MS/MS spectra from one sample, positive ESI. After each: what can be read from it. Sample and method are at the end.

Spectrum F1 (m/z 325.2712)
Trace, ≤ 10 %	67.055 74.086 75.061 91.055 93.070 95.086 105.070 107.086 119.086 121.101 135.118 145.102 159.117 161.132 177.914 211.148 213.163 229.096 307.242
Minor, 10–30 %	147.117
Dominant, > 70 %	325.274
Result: By mass alone: 121.101 C9H13+, 119.086 C9H11+, 107.086 C8H11+, 105.070 C8H9+, 95.086 C7H11+, 93.070 C7H9+, 91.055 C7H7+, 67.055 C5H7+. It comes off at 332 s.

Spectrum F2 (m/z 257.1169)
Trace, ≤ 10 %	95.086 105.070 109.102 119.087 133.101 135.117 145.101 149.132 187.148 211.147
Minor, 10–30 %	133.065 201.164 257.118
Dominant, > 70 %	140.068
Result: Tentative composition C16H17O3+. This scan alone may not settle the call. Some main peaks are unassigned, so the spectrum may be mixed. It comes off at 330 s.

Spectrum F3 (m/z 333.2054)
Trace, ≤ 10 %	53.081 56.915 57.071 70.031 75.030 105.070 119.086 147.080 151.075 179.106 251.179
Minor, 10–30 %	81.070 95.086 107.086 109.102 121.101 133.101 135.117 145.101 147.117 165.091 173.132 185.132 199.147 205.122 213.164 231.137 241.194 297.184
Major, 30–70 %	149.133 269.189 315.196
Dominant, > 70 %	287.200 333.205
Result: C20H29O4+; most likely C20H28O4 as [M+H]+. No structure assigned. It comes off at 327 s.
Chance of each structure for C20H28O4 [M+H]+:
pinusolidic acid, C=C1CCC2C(C)(C(=O)O)CCCC2(C)C1CCC1=CCOC1=O 0.26
CC1CCC2C3(C)CCCC2(OC3=O)C1(C)CCC1=CC(=O)OC1 0.07
something else 0.67
Annotated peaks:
57.071: C4H9+
81.070: C6H9+
95.086: C7H11+
105.070: C8H9+
107.086: C8H11+
109.102: C8H13+
119.086: C9H11+
121.101: C9H13+
133.101: C10H13+
135.117: C10H15+
145.101: C11H13+
147.080: C10H11O+
147.117: C11H15+
149.133: C11H17+
165.091: C10H13O2+
173.132: C13H17+
179.106: C11H15O2+
185.132: C14H17+
213.164: C16H21+
287.200: C19H27O2+ (loss of CH2O2)
315.196: C20H27O3+ (loss of H2O)
333.205: C20H29O4+ (precursor)

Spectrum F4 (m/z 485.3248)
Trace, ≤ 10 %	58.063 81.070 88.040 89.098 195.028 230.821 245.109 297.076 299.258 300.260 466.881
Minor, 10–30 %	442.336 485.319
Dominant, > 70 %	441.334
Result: C28H46NaO5+; most likely C28H46O5 as [M+Na]+. No structure assigned. This scan alone may not settle the call. It comes off at 349 s.
Annotated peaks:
81.070: C6H9+
299.258: C18H35O3+
441.334: C27H46NaO3+ (loss of CO2)
485.319: C28H46NaO5+ (precursor)

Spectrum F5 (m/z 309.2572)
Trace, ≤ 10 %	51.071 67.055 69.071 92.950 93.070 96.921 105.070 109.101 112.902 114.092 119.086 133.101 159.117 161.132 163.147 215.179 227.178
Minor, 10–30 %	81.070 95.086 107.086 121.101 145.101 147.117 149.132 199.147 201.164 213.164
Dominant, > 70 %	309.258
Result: Tentative composition C23H33+. It comes off at 315 s.
Annotated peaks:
67.055: C5H7+
69.071: C5H9+
81.070: C6H9+
93.070: C7H9+
95.086: C7H11+
105.070: C8H9+
107.086: C8H11+
109.101: C8H13+
119.086: C9H11+
121.101: C9H13+
133.101: C10H13+
145.101: C11H13+
147.117: C11H15+
149.132: C11H17+
159.117: C12H15+
161.132: C12H17+
201.164: C15H21+
213.164: C16H21+ (loss of C7H12)
215.179: C16H23+ (loss of C7H10)
309.258: C23H33+ (precursor)

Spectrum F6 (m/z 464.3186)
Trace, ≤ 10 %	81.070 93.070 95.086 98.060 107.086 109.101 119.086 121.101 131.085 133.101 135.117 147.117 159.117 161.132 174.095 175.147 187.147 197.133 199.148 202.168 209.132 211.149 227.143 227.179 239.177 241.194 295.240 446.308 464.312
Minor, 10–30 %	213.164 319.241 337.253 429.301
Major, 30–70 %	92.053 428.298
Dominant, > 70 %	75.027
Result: [M+H-H2O]+ of C27H47NO4S; best candidate, uncertain: CSCCNC(=O)CCC(C)C1CCC2C3C(O)CC4CC(O)CCC4(C)C3CC(O)C12C. Class: Steroids and steroid derivatives. It comes off at 268 s.
Chance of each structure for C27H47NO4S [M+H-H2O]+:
CSCCNC(=O)CCC(C)C1CCC2C3C(O)CC4CC(O)CCC4(C)C3CC(O)C12C 0.57
CSCCNC(=O)CCC(C)C1CCC2C3C(O)C(O)C4CC(O)CCC4(C)C3CCC12C 0.09
something else 0.34
Annotated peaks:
75.027: C3H7S+
81.070: C6H9+
92.053: C3H10NS+
93.070: C7H9+
95.086: C7H11+
98.060: C5H8NO+
107.086: C8H11+
109.101: C8H13+
119.086: C9H11+
121.101: C9H13+
131.085: C10H11+
133.101: C10H13+
135.117: C10H15+
147.117: C11H15+
159.117: C12H15+
174.095: C8H16NOS+
197.133: C15H17+
199.148: C15H19+
209.132: C16H17+
211.149: C16H19+
213.164: C16H21+
227.143: C16H19O+
227.179: C17H23+
337.253: C24H33O+
428.298: C27H42NOS+ (loss of 2 H2O)
446.308: C27H44NO2S+ (loss of H2O)

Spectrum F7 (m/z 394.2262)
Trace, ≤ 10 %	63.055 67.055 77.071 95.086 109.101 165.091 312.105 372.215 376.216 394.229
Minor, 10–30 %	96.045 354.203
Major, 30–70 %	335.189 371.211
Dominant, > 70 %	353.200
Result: By mass alone: 109.101 C8H13+, 96.045 C5H6NO+, 95.086 C7H11+. It comes off at 340 s.

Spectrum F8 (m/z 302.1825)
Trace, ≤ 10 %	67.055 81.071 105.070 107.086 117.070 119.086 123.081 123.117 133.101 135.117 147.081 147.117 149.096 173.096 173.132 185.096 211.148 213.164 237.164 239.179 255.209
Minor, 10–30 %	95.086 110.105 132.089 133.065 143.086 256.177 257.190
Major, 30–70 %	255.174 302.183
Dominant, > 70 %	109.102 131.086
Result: Tentative composition C19H25O3+. What was isolated is the M+1 isotope of that ion. It comes off at 326 s.

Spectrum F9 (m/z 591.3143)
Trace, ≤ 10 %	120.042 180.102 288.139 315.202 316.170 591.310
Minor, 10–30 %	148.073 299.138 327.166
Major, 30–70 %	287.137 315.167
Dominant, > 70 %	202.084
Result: The ion is C30H48NaO10+. This scan alone may not settle the call. It comes off at 276 s.

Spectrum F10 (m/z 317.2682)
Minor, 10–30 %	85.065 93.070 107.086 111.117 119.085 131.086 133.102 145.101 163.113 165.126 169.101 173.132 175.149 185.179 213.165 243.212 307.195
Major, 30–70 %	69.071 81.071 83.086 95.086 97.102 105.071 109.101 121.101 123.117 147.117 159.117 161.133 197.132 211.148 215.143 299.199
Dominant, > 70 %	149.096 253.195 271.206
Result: Tentative composition C18H37O4+. This scan alone may not settle the call. It comes off at 324 s.
Annotated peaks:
69.071: C5H9+
81.071: C6H9+
83.086: C6H11+
85.065: C5H9O+
93.070: C7H9+
95.086: C7H11+
97.102: C7H13+
105.071: C8H9+
107.086: C8H11+
109.101: C8H13+
111.117: C8H15+
119.085: C9H11+
121.101: C9H13+
123.117: C9H15+
131.086: C10H11+
133.102: C10H13+
145.101: C11H13+
147.117: C11H15+
149.096: C10H13O+
159.117: C12H15+
161.133: C12H17+
163.113: C11H15O+
173.132: C13H17+

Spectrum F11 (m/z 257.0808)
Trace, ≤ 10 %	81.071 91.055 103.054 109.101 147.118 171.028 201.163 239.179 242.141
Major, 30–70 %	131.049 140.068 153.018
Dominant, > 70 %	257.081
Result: C15H13O4+; most likely C15H12O4 as [M+H]+. No structure assigned. It comes off at 301 s.
Chance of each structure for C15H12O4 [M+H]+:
O=C1CC(=C2C=CCC=C2)Oc2cc(O)cc(O)c21 (in silico) 0.10
Pinocembrin chalcone, O=C(C=Cc1ccccc1)c1c(O)cc(O)cc1O 0.07
something else 0.83
Annotated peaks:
91.055: C7H7+
103.054: C8H7+
131.049: C9H7O+
153.018: C7H5O4+
257.081: C15H13O4+ (precursor)

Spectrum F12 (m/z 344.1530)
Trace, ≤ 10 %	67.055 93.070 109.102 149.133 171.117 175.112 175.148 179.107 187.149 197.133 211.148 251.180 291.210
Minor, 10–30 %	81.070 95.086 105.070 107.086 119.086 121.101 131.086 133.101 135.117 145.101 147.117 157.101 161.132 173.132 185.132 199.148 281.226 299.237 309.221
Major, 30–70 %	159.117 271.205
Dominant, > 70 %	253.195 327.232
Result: C16H26NO5S+; most likely C16H22O5S as [M+NH4]+. No structure assigned. Another ion of the same compound would help confirm this. It comes off at 249 s.
Annotated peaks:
67.055: C5H7+
81.070: C6H9+
93.070: C7H9+
95.086: C7H11+
105.070: C8H9+
107.086: C8H11+
109.102: C8H13+
119.086: C9H11+
121.101: C9H13+
131.086: C10H11+
133.101: C10H13+
135.117: C10H15+
145.101: C11H13+
147.117: C11H15+
149.133: C11H17+
157.101: C12H13+
159.117: C12H15+
161.132: C12H17+
171.117: C13H15+
173.132: C13H17+
175.112: C12H15O+
175.148: C13H19+
179.107: C11H15O2+
185.132: C14H17+
187.149: C14H19+
197.133: C15H17+
199.148: C15H19+

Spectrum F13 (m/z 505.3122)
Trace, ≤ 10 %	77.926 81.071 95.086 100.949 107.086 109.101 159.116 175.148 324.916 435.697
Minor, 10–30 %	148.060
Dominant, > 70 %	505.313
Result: Tentative composition C27H46NaO7+. Another ion of the same compound would help confirm this. It comes off at 271 s.

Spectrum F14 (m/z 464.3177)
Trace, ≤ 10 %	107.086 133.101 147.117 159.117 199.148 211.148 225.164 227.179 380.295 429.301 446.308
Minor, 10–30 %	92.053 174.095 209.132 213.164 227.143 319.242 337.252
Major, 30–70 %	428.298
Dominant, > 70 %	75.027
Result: [M+H-H2O]+ of C27H47NO4S; best candidate, uncertain: CSCCNC(=O)CCC(C)C1CCC2C3C(O)CC4CC(O)CCC4(C)C3CC(O)C12C. Class: Steroids and steroid derivatives. It comes off at 308 s.
Chance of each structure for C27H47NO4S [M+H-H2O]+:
CSCCNC(=O)CCC(C)C1CCC2C3C(O)CC4CC(O)CCC4(C)C3CC(O)C12C 0.57
CSCCNC(=O)CCC(C)C1CCC2C3C(O)C(O)C4CC(O)CCC4(C)C3CCC12C 0.09
something else 0.34
Annotated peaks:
75.027: C3H7S+
92.053: C3H10NS+
107.086: C8H11+
133.101: C10H13+
147.117: C11H15+
159.117: C12H15+
174.095: C8H16NOS+
199.148: C15H19+
209.132: C16H17+
211.148: C16H19+
213.164: C16H21+
225.164: C17H21+
227.143: C16H19O+
227.179: C17H23+
319.242: C24H31+
337.252: C24H33O+
380.295: C26H38NO+ (loss of CH8O2S)
428.298: C27H42NOS+ (loss of 2 H2O)
446.308: C27H44NO2S+ (loss of H2O)

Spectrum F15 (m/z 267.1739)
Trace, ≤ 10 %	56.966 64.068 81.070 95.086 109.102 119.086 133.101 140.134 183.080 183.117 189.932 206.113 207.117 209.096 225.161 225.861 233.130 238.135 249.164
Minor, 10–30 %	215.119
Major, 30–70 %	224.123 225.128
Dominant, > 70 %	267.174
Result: Tentative composition C19H23O+. This spectrum alone may not be enough to confirm it. It comes off at 315 s.
Annotated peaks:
81.070: C6H9+
95.086: C7H11+
109.102: C8H13+
119.086: C9H11+
133.101: C10H13+
183.080: C13H11O+ (loss of C6H12)
183.117: C14H15+ (loss of C5H8O)
207.117: C16H15+ (loss of C3H8O)
209.096: C15H13O+ (loss of C4H10)
225.128: C16H17O+ (loss of C3H6)
238.135: C17H18O+•
249.164: C19H21+ (loss of H2O)
267.174: C19H23O+ (precursor)

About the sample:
Species: Rattus norvegicus
MS platform: Q Exactive
Preparation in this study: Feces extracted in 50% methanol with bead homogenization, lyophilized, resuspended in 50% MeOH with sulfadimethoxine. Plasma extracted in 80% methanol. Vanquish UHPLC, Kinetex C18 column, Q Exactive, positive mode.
Sample: strain: Sprague Dawley; time: time point 2; extract: methanol-water methanol-water (1:1); method: C18 reverse phase, positive mode, Q Exactive; latitude and longitude as deposited: 42.06 N, 87.67 W; material: feces; treatment: prebiotic diet (GOS and polydextrose)
Study: ONR Primary - Stool and Plasma
